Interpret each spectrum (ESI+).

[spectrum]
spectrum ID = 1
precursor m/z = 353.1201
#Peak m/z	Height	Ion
77.0368	9
105.0718	11
135.0791	8	C9H11O+
139.0325	7
147.0824	6
151.0383	9	C8H7O3+
156.0857	9
190.9499	6
191.0700	100	C11H11O3+
191.1050	7	C12H15O2+
192.0733	31
193.0837	8
310.6740	5
Interpretation: Ion C17H21O8+, likely [M+H]+ of C17H20O8; structure open. This scan alone may not settle the call. (p = 0.76). Eluted at 5.5 min.

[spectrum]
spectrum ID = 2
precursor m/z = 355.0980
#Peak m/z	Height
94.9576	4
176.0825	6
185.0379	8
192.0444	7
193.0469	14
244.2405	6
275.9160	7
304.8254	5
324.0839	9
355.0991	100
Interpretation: Ion C14H20NaO9+, likely [M+Na]+ of C14H20O9; structure open. Eluted at 3.2 min.

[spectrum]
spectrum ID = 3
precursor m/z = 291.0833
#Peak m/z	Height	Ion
65.0375	7	C5H5+
77.0574	7
89.0347	6
93.0689	4	C7H9+
95.0501	9	C6H7O+
97.0282	8	C5H5O2+
105.0414	6
105.0688	5	C8H9+
119.0493	20	C8H7O+
123.0450	29	C7H7O2+
123.0716	7
124.0485	10
125.0609	5
127.0741	5	C7H11O2+
131.0489	6	C9H7O+
133.0278	6	C8H5O2+
139.0388	100	C7H7O3+
140.0406	4
147.0437	10	C9H7O2+
165.0546	27	C9H9O3+
180.0728	7
207.0666	14
Interpretation: [M+H]+ of C15H14O6; probably epicatechin, Oc1cc(O)c2c(c1)OC(c1ccc(O)c(O)c1)C(O)C2 or a near isomer. Likely class: Flavonoids. (p = 0.81). Eluted at 5.7 min.
Ranked candidates for C15H14O6 [M+H]+: epicatechin, Oc1cc(O)c2c(c1)OC(c1ccc(O)c(O)c1)C(O)C2, p=0.40; none of these, p=0.60

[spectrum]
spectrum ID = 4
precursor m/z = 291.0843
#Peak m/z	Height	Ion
55.0174	4
55.0526	4
67.0542	4
68.9972	6	C3HO2+
79.8798	6
91.0553	5
99.0440	4
111.0437	10	C6H7O2+
119.0487	5	C8H7O+
123.0440	64	C7H7O2+
124.0472	8
135.0416	4
139.0389	100	C7H7O3+
140.0410	7
141.0715	4
143.0507	4
147.0422	31
161.0562	4
163.0381	8	C9H7O3+
165.0543	16	C9H9O3+
169.0865	7
207.0632	6	C11H11O4+ loss of C4H4O2
Interpretation: [M+H]+ of C15H14O6; probably epicatechin, Oc1cc(O)c2c(c1)OC(c1ccc(O)c(O)c1)C(O)C2 or a near isomer. Likely class: Flavonoids. (p = 0.82). Eluted at 5.4 min.
Ranked candidates for C15H14O6 [M+H]+: epicatechin, Oc1cc(O)c2c(c1)OC(c1ccc(O)c(O)c1)C(O)C2, p=0.40; none of these, p=0.60

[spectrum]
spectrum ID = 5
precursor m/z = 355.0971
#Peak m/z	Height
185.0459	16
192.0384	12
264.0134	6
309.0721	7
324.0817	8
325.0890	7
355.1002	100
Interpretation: Ion C14H20NaO9+, likely [M+Na]+ of C14H20O9; structure open. Eluted at 3.2 min.

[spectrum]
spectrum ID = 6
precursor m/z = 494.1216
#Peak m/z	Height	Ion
84.0433	27	C4H6NO+
95.0600	12	C5H7N2+
107.0501	13	C7H7O+
123.0433	14	C7H7O2+
130.0481	24
189.0494	21	C6H9N2O5+
204.0639	24	C11H10NO3+
216.0635	53
217.0701	19	C9H13O6+
228.0664	15	C13H10NO3+
229.0695	12
235.0416	22	C12H11O3S+
244.0418	49
245.0242	51
262.0523	14	C13H12NO3S+
300.0717	13	C12H14NO8+
328.0630	16	C17H14NO4S+
347.0660	59	C19H11N2O5+
365.0787	100	C16H17N2O6S+
366.0850	28
419.0992	28
494.1192	19	C21H24N3O9S+ (precursor)
Interpretation: Ion formula probably C21H24N3O9S+. (p = 0.55). Eluted at 6.9 min.
Ranked candidates for C21H23N3O9S [M+H]+: CC1=C(SCC(NC(=O)CCC(N)C(=O)O)C(=O)NCC(=O)O)C(=O)c2c(O)cccc2C1=O, p=0.12; none of these, p=0.88

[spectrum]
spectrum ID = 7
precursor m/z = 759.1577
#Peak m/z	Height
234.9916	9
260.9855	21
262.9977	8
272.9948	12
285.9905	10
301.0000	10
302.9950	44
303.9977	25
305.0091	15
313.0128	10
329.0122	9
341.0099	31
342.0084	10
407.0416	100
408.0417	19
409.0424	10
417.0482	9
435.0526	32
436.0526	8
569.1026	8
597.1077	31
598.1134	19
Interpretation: Mass differences fit C6H10O5 to 597.1077, C12H20O10 to 435.0526. Eluted at 6.2 min.

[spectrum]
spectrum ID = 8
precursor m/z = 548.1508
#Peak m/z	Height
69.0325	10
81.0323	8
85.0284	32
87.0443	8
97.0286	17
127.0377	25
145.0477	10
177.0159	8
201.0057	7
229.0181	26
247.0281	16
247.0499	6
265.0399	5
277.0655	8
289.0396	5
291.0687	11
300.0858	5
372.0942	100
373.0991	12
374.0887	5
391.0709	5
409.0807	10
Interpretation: By mass alone: 87.0443 C4H7O2+, 85.0284 C4H5O2+. Candidate ion formulas, none certain: C27H27NNaO10+ (score 0.10, explains 100%). Eluted at 6.2 min.

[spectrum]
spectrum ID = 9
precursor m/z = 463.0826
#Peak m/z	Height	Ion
45.0341	5	C2H5O+
73.0291	14	C3H5O2+
85.0283	5	C4H5O2+
99.0048	4
107.0484	8	C7H7O+
108.0522	4
121.0371	4
122.0298	4
131.0343	4
136.0779	6
141.0910	4
146.0574	6
159.0303	7
218.0603	4
287.0539	100	C15H11O6+
287.0857	5
287.1263	8
288.0598	12
293.0725	4
341.1205	4
341.1871	4
352.1939	4
Interpretation: Ion formula probably C21H19O12+. Likely class: Flavonoids. (p = 0.84). Eluted at 7.7 min.
Ranked candidates for C21H18O12 [M+H]+: Scutellarein-7-glucuronide, O=C(O)C1OC(Oc2cc3oc(-c4ccc(O)cc4)cc(=O)c3c(O)c2O)C(O)C(O)C1O, p=0.21; none of these, p=0.79

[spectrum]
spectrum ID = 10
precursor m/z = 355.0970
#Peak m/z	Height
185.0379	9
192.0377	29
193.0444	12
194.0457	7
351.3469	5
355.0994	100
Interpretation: Ion formula C14H20NaO9+; adduct and structure open. This scan alone may not settle the call. Eluted at 3.2 min.

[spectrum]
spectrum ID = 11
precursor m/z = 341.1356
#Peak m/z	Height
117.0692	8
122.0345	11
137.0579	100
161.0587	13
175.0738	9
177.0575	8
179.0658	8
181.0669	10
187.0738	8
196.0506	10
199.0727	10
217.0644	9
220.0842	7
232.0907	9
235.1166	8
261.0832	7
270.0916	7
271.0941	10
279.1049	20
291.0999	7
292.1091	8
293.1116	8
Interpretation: By mass alone: 117.0692 C9H9+. Eluted at 7.5 min.

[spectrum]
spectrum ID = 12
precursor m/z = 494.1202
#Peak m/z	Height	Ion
84.0436	26	C4H6NO+
109.0752	13	C6H9N2+
130.0496	13	C5H8NO3+
189.0530	18
204.0666	25	C11H10NO3+
216.0661	100
219.0129	18	C7H7O8+
228.0628	33
230.0838	17	C10H16NO3S+
235.0419	19	C12H11O3S+
244.0421	32
245.0226	42
246.0561	14
262.0513	35
347.0701	72	C16H15N2O5S+
348.0476	14
365.0818	97
366.0795	12
419.0867	51	C19H19N2O7S+ loss of C2H5NO2
420.0954	19	C19H20N2O7S+•
431.0931	13	C20H19N2O7S+ loss of CH5NO2
494.1247	27	C21H24N3O9S+ (precursor)
Interpretation: Ion C21H24N3O9S+, likely [M+H]+ of C21H23N3O9S; structure open. Likely class: Carboxylic acids and derivatives. (p = 0.76). Eluted at 6.9 min.
Ranked candidates for C21H23N3O9S [M+H]+: CC1=C(SCC(NC(=O)CCC(N)C(=O)O)C(=O)NCC(=O)O)C(=O)c2c(O)cccc2C1=O, p=0.50; none of these, p=0.50

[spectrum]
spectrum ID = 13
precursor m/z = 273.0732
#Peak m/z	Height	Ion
105.0332	6	C7H5O+
111.0071	7	C5H3O3+
123.0441	100	C7H7O2+
124.0466	8
135.0476	8
151.0424	7
153.0152	6
153.0643	6
161.0620	13
163.0415	8
199.0754	8	C13H11O2+ loss of C2H2O3
211.0401	6	C13H7O3+ loss of C2H6O2
Interpretation: Ion C15H13O5+, likely [M+H]+ of C15H12O5; structure open. (p = 0.87). Eluted at 6.8 min.

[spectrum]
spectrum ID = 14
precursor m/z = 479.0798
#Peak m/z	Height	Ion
71.0130	8	C3H3O2+
83.0136	15	C4H3O2+
85.0274	15	C4H5O2+
101.0195	6
109.0257	11
127.0737	8
130.9458	7
141.0177	10	C6H5O4+
151.1283	6
159.0280	7	C6H7O5+
161.0355	10
229.0527	16
257.0449	8	C14H9O5+
303.0512	100	C15H11O7+
303.0875	9	C16H15O6+
304.0483	15
368.8032	5
Interpretation: [M+H]+ of C21H18O13; probably Quercetin-3-O-glucuronide, O=C(O)C1OC(Oc2c(-c3ccc(O)c(O)c3)oc3cc(O)cc(O)c3c2=O)C(O)C(O)C1O or a near isomer. (p = 0.85). Eluted at 7.7 min.
Ranked candidates for C21H18O13 [M+H]+: Quercetin-3-O-glucuronide, O=C(O)C1OC(Oc2c(-c3ccc(O)c(O)c3)oc3cc(O)cc(O)c3c2=O)C(O)C(O)C1O, p=0.39; none of these, p=0.61

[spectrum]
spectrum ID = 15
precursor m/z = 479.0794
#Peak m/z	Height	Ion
85.0281	20	C4H5O2+
85.0567	10
141.0147	7
169.0861	8	C9H13O3+
303.0496	100	C15H11O7+
304.0549	5
305.0590	7
388.9935	6
Interpretation: [M+H]+ of C21H18O13; probably Quercetin-3-O-glucuronide, O=C(O)C1OC(Oc2c(-c3ccc(O)c(O)c3)oc3cc(O)cc(O)c3c2=O)C(O)C(O)C1O or a near isomer. Likely class: Flavonoids. (p = 0.89). Eluted at 7.7 min.
Ranked candidates for C21H18O13 [M+H]+: Quercetin-3-O-glucuronide, O=C(O)C1OC(Oc2c(-c3ccc(O)c(O)c3)oc3cc(O)cc(O)c3c2=O)C(O)C(O)C1O, p=0.41; none of these, p=0.59

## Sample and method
Species: Nepenthes x ventrata
Instrument: Bruker Daltonics maXis series
Extract: polar (methanol buffer)
Method: diluted 1:10 injection, positive mode
Treatment: untreated (no prey)
Time: 72 h
Material: leaf blade
Data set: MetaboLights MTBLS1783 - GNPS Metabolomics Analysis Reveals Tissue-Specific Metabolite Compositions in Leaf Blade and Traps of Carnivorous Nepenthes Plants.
